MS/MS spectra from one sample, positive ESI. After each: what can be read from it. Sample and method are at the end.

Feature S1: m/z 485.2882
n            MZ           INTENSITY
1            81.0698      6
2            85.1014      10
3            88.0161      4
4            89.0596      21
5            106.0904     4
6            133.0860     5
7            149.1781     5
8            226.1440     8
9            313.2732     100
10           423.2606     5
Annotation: A weak lead: LPG 16:0, C22H45O9P, [M+H]+. Another ion of the same compound would help confirm this. Elutes at 311 s.
Peak formulas, by exact mass: 313.2732 C19H37O3+; 133.0860 C6H13O3+; 89.0596 C4H9O2+; 85.1014 C6H13+; 81.0698 C6H9+

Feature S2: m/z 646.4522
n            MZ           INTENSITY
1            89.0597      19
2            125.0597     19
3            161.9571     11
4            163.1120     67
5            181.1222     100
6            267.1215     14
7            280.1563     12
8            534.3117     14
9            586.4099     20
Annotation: By mass alone: 163.1120 C11H15O+, 125.0597 C7H9O2+, 89.0597 C4H9O2+. Possible markers: 89.0597 (polyethylene glycol unit). Elutes at 346 s.

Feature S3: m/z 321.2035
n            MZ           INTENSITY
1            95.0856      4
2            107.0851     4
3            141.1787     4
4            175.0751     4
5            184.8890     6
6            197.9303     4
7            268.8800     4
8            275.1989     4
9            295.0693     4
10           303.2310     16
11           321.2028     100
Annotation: Mass differences fit CH2O2 to 275.1989. By mass alone: 107.0851 C8H11+, 95.0856 C7H11+. Elutes at 316 s.

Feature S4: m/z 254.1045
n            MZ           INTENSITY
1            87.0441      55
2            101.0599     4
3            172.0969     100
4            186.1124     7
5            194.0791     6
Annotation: By mass alone: 87.0441 C4H7O2+. Tentative formulas, best first: C9H20NO5S+ (score 0.09, explains 91%). Elutes at 331 s.

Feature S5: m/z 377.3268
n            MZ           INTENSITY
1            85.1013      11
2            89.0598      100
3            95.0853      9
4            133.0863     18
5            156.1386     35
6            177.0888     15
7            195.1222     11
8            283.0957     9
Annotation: Ion formula probably C21H45O5+. Another ion of the same compound would help confirm this. Elutes at 337 s.
Peak formulas, by exact mass: 195.1222 C8H19O5+; 95.0853 C7H11+; 85.1013 C6H13+

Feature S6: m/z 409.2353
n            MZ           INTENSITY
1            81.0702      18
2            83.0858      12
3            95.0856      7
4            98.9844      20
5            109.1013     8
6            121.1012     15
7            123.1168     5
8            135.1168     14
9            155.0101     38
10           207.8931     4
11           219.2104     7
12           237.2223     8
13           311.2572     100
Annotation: A weak lead: LPA 16:1, C19H37O7P, [M+H]+. Elutes at 306 s.
Peak formulas, by exact mass: 311.2572 C19H35O3+; 237.2223 C16H29O+; 219.2104 C16H27+; 155.0101 C3H8O5P+; 135.1168 C10H15+; 123.1168 C9H15+; 121.1012 C9H13+; 109.1013 C8H13+; 98.9844 H4O4P+; 95.0856 C7H11+; 83.0858 C6H11+; 81.0702 C6H9+

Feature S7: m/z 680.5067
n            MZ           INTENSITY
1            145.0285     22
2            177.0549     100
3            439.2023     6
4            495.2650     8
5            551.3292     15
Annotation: Ion formula probably C39H70NO8+. Elutes at 379 s.
Candidates for C39H66O8 [M+NH4]+, with the chance of each: COc1cc(C=CC(=O)OCCCCCCCCCCCCCCCCCCCCCCCCCC(=O)OCC(O)CO)ccc1O 0.38; COc1cc(C=CC(=O)OCC(O)COC(=O)CCCCCCCCCCCCCCCCCCCCCCCCCO)ccc1O (in silico) 0.04; something else 0.58
Peak formulas, by exact mass: 177.0549 C10H9O3+; 145.0285 C9H5O2+

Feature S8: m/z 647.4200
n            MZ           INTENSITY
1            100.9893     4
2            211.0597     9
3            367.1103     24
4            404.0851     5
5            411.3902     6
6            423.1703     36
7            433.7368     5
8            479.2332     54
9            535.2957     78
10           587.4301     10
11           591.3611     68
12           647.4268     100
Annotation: Tentative formulas, best first: C30H63O14+ (score 0.68, explains 76%). Top candidate: [M+H]+ of C30H62O14. Under C30H63O14+: assigned ions: 591.3611 C26H55O14+, 535.2957 C22H47O14+, 479.2332 C18H39O14+, 423.1703 C14H31O14+, 367.1103 C10H23O14+, 211.0597 C10H11O5+. Elutes at 396 s.

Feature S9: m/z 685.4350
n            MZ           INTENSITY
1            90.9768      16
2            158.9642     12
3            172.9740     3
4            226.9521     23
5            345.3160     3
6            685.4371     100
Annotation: Ion formula probably C42H63NaO4P+. Another ion of the same compound would help confirm this. Elutes at 463 s.

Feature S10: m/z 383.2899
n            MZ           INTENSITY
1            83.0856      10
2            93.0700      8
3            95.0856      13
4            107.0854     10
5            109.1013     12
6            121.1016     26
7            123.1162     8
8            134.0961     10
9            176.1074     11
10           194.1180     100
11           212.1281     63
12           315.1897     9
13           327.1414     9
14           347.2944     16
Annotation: Ion formula probably C21H39N2O4+. Elutes at 332 s.
Peak formulas, by exact mass: 212.1281 C11H18NO3+; 194.1180 C11H16NO2+; 176.1074 C11H14NO+; 134.0961 C9H12N+; 123.1162 C9H15+; 121.1016 C9H13+; 109.1013 C8H13+; 107.0854 C8H11+; 95.0856 C7H11+; 93.0700 C7H9+; 83.0856 C6H11+

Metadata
Organism or sample type: Zea mays
MS platform: Q-Exactive
Preparation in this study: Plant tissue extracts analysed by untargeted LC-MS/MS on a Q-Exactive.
Material: root
Time: time point T1
Treatment: uninoculated control
Study: Corn Time Laps II
